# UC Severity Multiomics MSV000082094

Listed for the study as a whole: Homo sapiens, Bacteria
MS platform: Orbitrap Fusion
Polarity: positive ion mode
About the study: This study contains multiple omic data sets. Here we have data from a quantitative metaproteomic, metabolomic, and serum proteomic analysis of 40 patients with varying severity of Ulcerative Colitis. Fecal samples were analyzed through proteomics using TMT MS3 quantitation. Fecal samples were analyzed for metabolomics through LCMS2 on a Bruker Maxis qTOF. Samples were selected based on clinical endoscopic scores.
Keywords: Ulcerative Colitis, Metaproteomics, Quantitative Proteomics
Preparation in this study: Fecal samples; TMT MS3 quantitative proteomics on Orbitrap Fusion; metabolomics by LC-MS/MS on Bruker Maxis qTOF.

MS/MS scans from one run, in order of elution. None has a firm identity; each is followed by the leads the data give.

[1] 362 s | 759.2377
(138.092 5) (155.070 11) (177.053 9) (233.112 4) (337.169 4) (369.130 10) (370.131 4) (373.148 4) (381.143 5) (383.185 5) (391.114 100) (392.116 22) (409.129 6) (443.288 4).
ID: Ion formula C42H40NaO12+; adduct and structure open. This scan alone may not settle the call.
Annotated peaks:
- 383.185: C23H27O5+
- 373.148: C17H25O9+
- 233.112: C12H18NaO3+
- 177.053: C10H9O3+
- 155.070: C8H11O3+

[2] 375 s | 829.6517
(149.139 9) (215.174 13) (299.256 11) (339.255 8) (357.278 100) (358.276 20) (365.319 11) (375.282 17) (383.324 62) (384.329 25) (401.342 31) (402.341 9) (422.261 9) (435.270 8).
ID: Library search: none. No formula scored well. Fragments with one fitting formula: 149.139 C5H17N4O+.

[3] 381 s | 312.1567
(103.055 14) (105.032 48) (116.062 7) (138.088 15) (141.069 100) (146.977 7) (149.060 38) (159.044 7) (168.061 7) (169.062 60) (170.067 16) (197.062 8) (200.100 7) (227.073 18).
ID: Ion formula C19H22NO3+; adduct and structure open. This scan alone may not settle the call.
Annotated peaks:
- 159.044: C10H7O2+
- 141.069: C11H9+
- 105.032: C7H5O+
- 103.055: C8H7+

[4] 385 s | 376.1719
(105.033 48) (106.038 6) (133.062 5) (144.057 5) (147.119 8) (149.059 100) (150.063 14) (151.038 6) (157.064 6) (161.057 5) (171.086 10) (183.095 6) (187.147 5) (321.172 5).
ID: Best ion formula, uncertain: C20H26NO6+.
Annotated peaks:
- 187.147: C14H19+
- 157.064: C11H9O+
- 151.038: C8H7O3+
- 149.059: C9H9O2+
- 105.033: C7H5O+
Chance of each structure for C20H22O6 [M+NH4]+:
- Triethylene glycol dibenzoate, O=C(OCCOCCOCCOC(=O)c1ccccc1)c1ccccc1, p=30%
- not listed, p=70%

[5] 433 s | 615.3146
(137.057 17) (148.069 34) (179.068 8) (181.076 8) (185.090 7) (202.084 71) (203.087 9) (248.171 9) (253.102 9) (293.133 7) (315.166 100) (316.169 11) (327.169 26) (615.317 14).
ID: Likely formula C33H44N4O6 ([M+Na]+, ion C33H44N4NaO6+).
Annotated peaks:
- 615.317: precursor
- 253.102: C11H18NaO5+
- 248.171: C12H23N3NaO+
- 185.090: C8H13N2O3+
- 181.076: C12H9N2+
- 137.057: C6H10NaO2+
Chance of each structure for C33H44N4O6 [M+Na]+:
- C=CC1=C(C)C(Cc2[nH]c(CC3=C(CCC(=O)O)C(C)C(=CC4NC(=O)C(C)C4CC)N3)c(CCC(=O)O)c2C)NC1=O, p=14%
- not listed, p=86%

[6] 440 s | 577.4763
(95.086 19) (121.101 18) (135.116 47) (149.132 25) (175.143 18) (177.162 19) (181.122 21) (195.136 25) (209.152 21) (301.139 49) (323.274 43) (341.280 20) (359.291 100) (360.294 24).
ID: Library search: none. No formula scored well. Fragments with one fitting formula: 149.132 C11H17+, 135.116 C10H15+, 121.101 C9H13+.

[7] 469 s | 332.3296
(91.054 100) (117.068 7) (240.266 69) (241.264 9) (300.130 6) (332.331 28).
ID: Tentatively Benzyl-dimethyl-tetradecylammonium, CCCCCCCCCCCCCC[N+](C)(C)Cc1ccccc1 or a related isomer (C23H42N, [M]+). Likely class: Benzene and substituted derivatives.
Annotated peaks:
- 332.331: precursor
- 240.266: C16H34N+ loss of C7H8
- 117.068: C9H9+
- 91.054: C7H7+
Chance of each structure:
- Benzyl-dimethyl-tetradecylammonium, CCCCCCCCCCCCCC[N+](C)(C)Cc1ccccc1 as [M]+, p=58%
- Piptamine(antibiotic), CCCCCCCCCCCCCCCN(C)Cc1ccccc1 as [M+H]+, p=4%
- N-benzylhexadecan-1-amine, CCCCCCCCCCCCCCCCNCc1ccccc1 as [M+H]+, p=3%
- not listed, p=35%

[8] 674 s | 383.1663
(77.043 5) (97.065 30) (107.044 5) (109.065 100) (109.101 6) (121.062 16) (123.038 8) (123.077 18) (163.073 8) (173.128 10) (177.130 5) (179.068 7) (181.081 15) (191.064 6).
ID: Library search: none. No formula scored well. Fragments with one fitting formula: 109.101 C8H13+, 97.065 C6H9O+.

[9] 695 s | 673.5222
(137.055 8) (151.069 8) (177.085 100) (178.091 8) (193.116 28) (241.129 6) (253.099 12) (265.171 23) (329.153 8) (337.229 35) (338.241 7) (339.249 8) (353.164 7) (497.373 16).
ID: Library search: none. Formula candidates: C37H74N2O6P+, score 0.38.

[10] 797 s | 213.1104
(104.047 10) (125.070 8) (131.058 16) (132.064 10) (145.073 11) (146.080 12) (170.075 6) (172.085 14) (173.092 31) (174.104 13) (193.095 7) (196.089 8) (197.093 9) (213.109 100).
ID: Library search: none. No formula scored well. Fragments with one fitting formula: 146.080 C6H12NO3+.
